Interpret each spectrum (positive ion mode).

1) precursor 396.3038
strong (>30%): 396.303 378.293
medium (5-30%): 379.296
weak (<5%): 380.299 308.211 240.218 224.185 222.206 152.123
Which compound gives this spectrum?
Losses from the precursor: H2O to 378.293. Formula candidates: C23H43NO2P+ 0.26. It comes off at 5.1 min.

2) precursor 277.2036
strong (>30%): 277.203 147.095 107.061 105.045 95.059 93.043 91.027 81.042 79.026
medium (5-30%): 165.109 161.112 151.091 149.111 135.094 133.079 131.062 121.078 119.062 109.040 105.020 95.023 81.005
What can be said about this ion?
Small ions: 109.040 C5H5N2O+, 107.061 C6H7N2+, 105.045 C6H5N2+. It comes off at 5.2 min.

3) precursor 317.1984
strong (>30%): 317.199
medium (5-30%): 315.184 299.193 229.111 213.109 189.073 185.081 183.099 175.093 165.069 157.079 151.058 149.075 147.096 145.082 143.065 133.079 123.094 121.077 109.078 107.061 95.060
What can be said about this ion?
Small ions: 107.061 C6H7N2+, 95.060 C5H7N2+. It comes off at 5.3 min.

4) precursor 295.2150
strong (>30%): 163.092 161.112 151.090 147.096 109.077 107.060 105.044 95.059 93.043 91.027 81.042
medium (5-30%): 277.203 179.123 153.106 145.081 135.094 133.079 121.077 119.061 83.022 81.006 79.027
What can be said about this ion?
Losses from the precursor: H2O to 277.203. Small ions: 109.077 C6H9N2+, 107.060 C6H7N2+, 105.044 C6H5N2+. It comes off at 5.3 min.

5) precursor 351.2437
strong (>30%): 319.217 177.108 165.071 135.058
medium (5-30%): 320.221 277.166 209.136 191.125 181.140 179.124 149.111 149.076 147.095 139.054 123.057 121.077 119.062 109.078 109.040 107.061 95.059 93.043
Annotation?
Ion formula probably C23H31N2O+. A better scan would help confirm this. Some main peaks are unassigned, so the spectrum may be mixed. It comes off at 5.3 min.

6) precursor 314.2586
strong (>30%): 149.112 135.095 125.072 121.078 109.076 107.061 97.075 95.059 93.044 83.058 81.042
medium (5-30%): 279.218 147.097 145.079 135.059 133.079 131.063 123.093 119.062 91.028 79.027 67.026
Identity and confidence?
Small ions: 109.076 C6H9N2+, 107.061 C6H7N2+, 97.075 C5H9N2+, 93.044 C5H5N2+. It comes off at 5.4 min.

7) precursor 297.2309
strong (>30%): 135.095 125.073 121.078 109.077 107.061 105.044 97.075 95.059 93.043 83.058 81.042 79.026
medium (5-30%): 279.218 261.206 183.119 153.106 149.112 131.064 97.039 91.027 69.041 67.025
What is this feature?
Small ions: 109.077 C6H9N2+, 107.061 C6H7N2+, 105.044 C6H5N2+, 97.039 C4H5N2O+. It comes off at 5.4 min.

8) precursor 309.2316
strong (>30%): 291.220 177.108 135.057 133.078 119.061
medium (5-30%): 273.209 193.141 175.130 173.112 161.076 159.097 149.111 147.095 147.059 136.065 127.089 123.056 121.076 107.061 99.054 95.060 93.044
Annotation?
Losses from the precursor: H2O to 291.220, 2 H2O to 273.209. Small ions: 121.076 C7H9N2+, 107.061 C6H7N2+, 95.060 C5H7N2+, 93.044 C5H5N2+. It comes off at 5.4 min.

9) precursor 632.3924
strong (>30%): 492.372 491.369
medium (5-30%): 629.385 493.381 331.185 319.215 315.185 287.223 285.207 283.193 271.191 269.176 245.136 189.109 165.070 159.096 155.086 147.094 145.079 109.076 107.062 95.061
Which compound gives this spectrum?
Small ions: 155.086 C12H11+, 109.076 C6H9N2+, 95.061 C5H7N2+. It comes off at 5.4 min.

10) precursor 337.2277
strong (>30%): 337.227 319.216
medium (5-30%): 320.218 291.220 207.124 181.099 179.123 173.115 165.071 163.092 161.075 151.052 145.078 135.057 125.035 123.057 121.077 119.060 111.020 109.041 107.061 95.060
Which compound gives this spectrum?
Losses from the precursor: H2O to 319.216. Small ions: 165.071 C13H9+, 119.060 C7H7N2+, 95.060 C5H7N2+. It comes off at 5.4 min.

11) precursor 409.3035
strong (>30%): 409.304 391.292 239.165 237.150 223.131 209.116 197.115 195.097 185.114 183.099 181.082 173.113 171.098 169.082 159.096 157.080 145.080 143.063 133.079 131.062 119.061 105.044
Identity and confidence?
Losses from the precursor: H2O to 391.292. Small ions: 105.044 C6H5N2+. It comes off at 5.5 min.

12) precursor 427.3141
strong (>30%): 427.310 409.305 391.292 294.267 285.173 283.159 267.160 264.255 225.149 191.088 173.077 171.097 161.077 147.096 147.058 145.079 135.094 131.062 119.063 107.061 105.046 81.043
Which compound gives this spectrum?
Losses from the precursor: 2 H2O to 391.292. Small ions: 107.061 C6H7N2+. It comes off at 5.6 min.

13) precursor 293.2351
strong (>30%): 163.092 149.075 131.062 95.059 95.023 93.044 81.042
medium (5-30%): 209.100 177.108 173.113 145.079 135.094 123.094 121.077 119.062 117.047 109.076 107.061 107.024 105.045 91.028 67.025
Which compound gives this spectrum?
Small ions: 109.076 C6H9N2+, 107.061 C6H7N2+, 105.045 C6H5N2+. It comes off at 5.6 min.

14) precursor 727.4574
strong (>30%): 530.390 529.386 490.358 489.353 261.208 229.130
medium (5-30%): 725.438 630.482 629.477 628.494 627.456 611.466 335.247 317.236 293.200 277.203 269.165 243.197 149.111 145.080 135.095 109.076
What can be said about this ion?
Losses from the precursor: H3PO4 to 629.477. Small ions: 109.076 C6H9N2+. It comes off at 5.6 min.

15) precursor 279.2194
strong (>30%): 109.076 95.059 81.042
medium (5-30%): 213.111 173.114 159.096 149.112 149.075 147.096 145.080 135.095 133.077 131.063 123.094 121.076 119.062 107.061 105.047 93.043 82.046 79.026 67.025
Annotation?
Small ions: 121.076 C7H9N2+, 109.076 C6H9N2+. It comes off at 5.7 min.

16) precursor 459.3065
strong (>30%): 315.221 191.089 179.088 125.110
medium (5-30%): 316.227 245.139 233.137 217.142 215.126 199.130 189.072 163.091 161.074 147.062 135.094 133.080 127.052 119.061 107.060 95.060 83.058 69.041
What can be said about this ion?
Small ions: 107.060 C6H7N2+, 95.060 C5H7N2+. It comes off at 5.7 min.

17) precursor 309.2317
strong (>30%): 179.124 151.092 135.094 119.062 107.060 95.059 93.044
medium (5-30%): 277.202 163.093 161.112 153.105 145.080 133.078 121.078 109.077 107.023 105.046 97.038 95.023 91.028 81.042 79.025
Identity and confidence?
Small ions: 109.077 C6H9N2+, 107.060 C6H7N2+, 93.044 C5H5N2+. It comes off at 5.8 min.

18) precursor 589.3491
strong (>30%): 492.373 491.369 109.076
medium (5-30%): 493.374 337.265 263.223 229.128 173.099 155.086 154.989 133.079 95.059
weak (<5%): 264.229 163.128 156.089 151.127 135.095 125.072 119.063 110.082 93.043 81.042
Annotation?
Ion formula probably C30H54O9P+. This ion alone may not settle the call. It comes off at 5.8 min.

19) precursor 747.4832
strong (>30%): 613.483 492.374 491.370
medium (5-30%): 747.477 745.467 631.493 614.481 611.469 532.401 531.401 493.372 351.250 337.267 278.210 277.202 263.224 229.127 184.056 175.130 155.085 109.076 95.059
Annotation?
Small ions: 155.085 C12H11+, 109.076 C6H9N2+. It comes off at 5.8 min.

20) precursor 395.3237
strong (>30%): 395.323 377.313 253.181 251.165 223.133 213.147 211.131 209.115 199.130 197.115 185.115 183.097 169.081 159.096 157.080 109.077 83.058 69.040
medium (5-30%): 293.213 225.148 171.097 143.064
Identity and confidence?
Losses from the precursor: H2O to 377.313. Small ions: 109.077 C6H9N2+. It comes off at 5.9 min.

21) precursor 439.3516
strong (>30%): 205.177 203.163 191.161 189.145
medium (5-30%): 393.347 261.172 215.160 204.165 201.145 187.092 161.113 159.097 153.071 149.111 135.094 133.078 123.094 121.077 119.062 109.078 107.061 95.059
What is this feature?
Losses from the precursor: CH2O2 to 393.347. It comes off at 5.9 min.

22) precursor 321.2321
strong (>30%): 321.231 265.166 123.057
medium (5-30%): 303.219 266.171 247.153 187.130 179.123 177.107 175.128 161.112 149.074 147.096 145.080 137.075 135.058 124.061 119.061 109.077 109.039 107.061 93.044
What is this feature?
Small ions: 109.039 C5H5N2O+, 107.061 C6H7N2+, 93.044 C5H5N2+. It comes off at 5.9 min.

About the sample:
Species: Lycoperdon nigrescens
Acquired on: impact HD
Run details: material: mushroom fruiting body tissue; extract: methanol; setting: wild collected, mushroom festival, rural
Title: Mount Pisgah Mushrooms 2019 Samples
